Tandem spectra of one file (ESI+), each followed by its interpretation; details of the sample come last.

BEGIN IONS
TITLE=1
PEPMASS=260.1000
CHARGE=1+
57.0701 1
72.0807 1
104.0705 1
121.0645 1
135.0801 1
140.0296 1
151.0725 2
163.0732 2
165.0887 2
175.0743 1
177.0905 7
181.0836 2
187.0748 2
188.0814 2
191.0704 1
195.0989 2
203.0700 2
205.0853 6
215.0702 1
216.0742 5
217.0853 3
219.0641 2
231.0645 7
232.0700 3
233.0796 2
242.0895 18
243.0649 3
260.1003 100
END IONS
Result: Losses from the precursor: H2O to 242.0895. Small ions: 121.0645 C8H9O+, 104.0705 C4H10NO2+, 57.0701 C4H9+. tR 2.5 min.

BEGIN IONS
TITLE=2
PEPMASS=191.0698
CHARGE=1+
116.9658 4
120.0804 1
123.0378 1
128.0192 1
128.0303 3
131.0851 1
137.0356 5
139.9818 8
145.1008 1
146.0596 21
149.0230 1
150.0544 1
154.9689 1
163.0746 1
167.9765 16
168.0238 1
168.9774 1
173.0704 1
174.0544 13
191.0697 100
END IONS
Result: Tentative composition C11H11O3+. A better scan would help confirm this. tR 2.5 min.

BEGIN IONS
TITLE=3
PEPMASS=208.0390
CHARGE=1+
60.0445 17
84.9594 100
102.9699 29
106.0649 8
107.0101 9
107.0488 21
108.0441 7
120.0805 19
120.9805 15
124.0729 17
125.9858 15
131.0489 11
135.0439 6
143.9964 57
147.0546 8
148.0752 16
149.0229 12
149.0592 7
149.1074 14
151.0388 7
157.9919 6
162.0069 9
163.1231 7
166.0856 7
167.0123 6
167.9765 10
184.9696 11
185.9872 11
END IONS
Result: Probably not a sample metabolite as such: calcium adduct ion, CaC7H10N3O2+. A better scan would help confirm this. tR 2.5 min.

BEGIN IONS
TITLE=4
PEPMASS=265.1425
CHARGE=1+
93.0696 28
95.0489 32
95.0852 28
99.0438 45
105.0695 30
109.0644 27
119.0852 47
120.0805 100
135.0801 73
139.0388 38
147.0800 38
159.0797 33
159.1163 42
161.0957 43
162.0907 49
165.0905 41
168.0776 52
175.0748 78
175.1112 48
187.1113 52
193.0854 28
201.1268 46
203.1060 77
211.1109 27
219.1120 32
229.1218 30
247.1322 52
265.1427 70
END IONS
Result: Losses from the precursor: H2O to 247.1322, 2 H2O to 229.1218, CH2O2 + H2O to 201.1268, C6H10O4 to 119.0852. Small ions: 135.0801 C9H11O+, 120.0805 C8H10N+, 119.0852 C9H11+. tR 2.6 min.

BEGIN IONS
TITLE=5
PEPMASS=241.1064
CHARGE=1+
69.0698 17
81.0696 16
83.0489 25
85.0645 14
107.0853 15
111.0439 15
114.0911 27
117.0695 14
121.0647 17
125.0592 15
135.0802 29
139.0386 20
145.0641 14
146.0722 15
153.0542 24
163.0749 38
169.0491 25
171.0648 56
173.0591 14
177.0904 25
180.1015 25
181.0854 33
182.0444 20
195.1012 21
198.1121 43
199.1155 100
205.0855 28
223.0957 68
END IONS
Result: Likely formula C12H16O5 ([M+H]+, ion C12H17O5+). tR 2.6 min.

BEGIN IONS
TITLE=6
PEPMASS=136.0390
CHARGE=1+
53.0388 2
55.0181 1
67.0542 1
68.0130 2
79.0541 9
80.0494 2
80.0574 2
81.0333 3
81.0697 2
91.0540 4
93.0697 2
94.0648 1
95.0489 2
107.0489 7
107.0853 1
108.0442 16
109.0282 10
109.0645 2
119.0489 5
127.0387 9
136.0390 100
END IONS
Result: Ion formula C7H6NO2+; adduct and structure open. tR 2.6 min.

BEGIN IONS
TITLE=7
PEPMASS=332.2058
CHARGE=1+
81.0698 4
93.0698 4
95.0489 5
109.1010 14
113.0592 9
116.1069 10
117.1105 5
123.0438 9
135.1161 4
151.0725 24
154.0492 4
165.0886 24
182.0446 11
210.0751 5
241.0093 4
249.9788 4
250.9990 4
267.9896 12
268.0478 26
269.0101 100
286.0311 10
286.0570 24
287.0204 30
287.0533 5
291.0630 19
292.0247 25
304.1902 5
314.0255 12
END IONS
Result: Tentative composition C16H30NO6+. A better scan would help confirm this. Much of the strong signal is not assigned to this ion. tR 2.6 min.

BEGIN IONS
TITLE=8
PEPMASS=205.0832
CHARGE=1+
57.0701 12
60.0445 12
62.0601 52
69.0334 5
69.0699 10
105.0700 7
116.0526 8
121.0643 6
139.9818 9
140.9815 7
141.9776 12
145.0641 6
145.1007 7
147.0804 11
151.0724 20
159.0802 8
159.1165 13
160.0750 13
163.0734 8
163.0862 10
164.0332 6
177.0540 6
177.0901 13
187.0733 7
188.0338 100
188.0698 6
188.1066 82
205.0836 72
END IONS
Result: Tentative composition C10H14NaO3+. A better scan would help confirm this. Much of the strong signal is not assigned to this ion. tR 2.6 min.

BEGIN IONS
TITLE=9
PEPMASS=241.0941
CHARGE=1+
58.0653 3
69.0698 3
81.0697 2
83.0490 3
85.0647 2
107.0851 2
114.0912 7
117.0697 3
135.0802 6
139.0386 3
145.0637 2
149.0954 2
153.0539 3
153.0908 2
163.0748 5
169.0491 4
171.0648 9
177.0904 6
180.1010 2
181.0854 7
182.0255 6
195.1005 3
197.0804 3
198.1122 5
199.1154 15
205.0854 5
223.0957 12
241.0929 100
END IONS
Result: Likely formula C12H14N2O2 ([M+Na]+, ion C12H14N2NaO2+). Another ion of the same compound would help confirm this. tR 2.6 min.

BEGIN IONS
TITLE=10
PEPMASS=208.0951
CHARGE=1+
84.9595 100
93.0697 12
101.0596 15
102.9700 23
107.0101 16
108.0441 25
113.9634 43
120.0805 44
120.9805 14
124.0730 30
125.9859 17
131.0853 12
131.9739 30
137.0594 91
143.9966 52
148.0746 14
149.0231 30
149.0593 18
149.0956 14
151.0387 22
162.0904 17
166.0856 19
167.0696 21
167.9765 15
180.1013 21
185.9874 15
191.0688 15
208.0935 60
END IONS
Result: Losses from the precursor: NH3 to 191.0688, CO to 180.1013, C2H2O to 166.0856, CH2O2 to 162.0904. Small ions: 137.0594 C8H9O2+, 120.0805 C8H10N+, 108.0441 C6H6NO+. tR 2.6 min.

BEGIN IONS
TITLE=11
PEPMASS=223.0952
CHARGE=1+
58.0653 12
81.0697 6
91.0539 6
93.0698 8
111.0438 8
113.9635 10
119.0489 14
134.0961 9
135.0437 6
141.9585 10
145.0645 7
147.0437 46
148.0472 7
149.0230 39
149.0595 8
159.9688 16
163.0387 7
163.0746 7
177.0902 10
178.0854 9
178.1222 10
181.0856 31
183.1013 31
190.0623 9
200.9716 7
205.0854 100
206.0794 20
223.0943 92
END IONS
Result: Losses from the precursor: H2O to 205.0854, C2H2O to 181.0856, CH2O2 to 177.0902. Small ions: 111.0438 C6H7O2+, 93.0698 C7H9+, 58.0653 C3H8N+. tR 2.6 min.

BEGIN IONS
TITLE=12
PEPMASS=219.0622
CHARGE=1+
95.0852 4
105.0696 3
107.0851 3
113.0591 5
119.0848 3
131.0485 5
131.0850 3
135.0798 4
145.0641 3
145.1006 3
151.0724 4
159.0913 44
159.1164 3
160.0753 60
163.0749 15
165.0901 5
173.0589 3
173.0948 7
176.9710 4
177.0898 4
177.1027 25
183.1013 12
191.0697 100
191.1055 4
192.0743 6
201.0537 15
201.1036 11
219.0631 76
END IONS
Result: Tentative composition C10H12NaO4+. tR 2.6 min.

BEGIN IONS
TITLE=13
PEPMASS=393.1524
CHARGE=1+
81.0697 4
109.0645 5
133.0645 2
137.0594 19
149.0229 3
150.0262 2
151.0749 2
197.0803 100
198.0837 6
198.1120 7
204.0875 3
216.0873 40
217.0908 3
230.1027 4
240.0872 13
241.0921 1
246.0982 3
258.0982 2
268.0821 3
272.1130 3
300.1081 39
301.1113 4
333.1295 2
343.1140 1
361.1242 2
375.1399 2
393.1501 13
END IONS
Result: Tentative composition C20H25O8+. A better scan would help confirm this. tR 2.7 min.

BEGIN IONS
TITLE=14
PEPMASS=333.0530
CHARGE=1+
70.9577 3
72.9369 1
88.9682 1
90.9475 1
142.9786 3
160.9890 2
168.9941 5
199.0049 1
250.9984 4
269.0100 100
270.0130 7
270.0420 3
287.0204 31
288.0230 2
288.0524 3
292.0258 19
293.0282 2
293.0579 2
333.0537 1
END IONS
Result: Tentative composition C15H13N2O5S+. Another ion of the same compound would help confirm this. Much of the strong signal is not assigned to this ion. tR 2.7 min.

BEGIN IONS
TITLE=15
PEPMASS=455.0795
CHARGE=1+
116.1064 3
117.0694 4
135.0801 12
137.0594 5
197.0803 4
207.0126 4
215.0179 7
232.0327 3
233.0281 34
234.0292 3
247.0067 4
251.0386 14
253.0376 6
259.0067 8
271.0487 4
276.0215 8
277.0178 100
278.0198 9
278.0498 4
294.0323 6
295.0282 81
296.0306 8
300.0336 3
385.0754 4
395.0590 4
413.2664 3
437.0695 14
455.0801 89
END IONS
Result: Tentative formulas, best first: C13H20N4O12P+ (97% of fragment height). The first would be C13H19N4O12P as [M+H]+. Losses from the precursor: H2O to 437.0695. Small ions: 135.0801 C9H11O+. tR 2.7 min.

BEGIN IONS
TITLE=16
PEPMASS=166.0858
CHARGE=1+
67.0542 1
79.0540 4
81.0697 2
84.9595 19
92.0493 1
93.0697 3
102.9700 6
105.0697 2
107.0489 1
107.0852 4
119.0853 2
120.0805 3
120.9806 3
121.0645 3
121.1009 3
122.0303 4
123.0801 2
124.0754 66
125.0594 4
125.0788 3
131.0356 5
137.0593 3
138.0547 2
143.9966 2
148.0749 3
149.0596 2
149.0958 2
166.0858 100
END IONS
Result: Tentatively Methacetin, COc1ccc(NC(C)=O)cc1 or a related isomer (C9H11NO2, [M+H]+). tR 2.7 min.
Structure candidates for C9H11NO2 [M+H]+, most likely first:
- Methacetin, COc1ccc(NC(C)=O)cc1: 26%
- something else: 74%

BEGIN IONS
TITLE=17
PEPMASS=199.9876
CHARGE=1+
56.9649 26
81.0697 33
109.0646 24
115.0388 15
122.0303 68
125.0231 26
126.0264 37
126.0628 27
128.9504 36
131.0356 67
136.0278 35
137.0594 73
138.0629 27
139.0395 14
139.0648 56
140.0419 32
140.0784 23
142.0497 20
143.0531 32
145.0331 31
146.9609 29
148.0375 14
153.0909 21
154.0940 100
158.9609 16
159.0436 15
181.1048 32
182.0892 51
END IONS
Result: Probably not a sample metabolite as such: iron adduct ion, FeC5H8N2O3+. A better scan would help confirm this. tR 2.7 min.

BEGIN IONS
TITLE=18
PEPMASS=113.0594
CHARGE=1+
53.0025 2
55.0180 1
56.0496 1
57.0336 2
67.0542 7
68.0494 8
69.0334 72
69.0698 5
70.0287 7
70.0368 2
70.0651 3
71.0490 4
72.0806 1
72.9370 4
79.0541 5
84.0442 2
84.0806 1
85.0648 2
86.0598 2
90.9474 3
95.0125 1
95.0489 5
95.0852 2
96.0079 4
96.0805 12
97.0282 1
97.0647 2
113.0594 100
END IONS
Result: Tentatively (Hydroxyethyl)methacrylate, C=C(C)C(=O)OCCO (C6H10O3, [M+H-H2O]+). tR 2.7 min.
Structure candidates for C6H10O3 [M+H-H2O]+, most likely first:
- (Hydroxyethyl)methacrylate, C=C(C)C(=O)OCCO: 66%
- something else: 34%

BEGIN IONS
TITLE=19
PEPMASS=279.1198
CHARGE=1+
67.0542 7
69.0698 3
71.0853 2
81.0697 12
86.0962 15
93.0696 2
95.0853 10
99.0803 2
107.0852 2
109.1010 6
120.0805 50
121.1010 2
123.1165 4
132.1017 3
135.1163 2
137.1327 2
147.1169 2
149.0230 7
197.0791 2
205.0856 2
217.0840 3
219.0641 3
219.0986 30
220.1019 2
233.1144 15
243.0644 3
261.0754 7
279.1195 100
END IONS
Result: Losses from the precursor: CH2O2 to 233.1144, C2H4O2 to 219.0986. Small ions: 120.0805 C8H10N+, 86.0962 C5H12N+, 81.0697 C6H9+. tR 2.7 min.

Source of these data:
Organism or sample type: Alternaria
MS platform: Q Exactive
Preparation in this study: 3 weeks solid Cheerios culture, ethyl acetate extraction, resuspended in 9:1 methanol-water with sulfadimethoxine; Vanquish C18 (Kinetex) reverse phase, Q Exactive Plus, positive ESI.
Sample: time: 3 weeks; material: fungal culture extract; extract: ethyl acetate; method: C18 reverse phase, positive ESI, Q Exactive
Dataset: Chemical and Genetic Fungal Diversity
Keywords: LCMS, ALTERNARIA
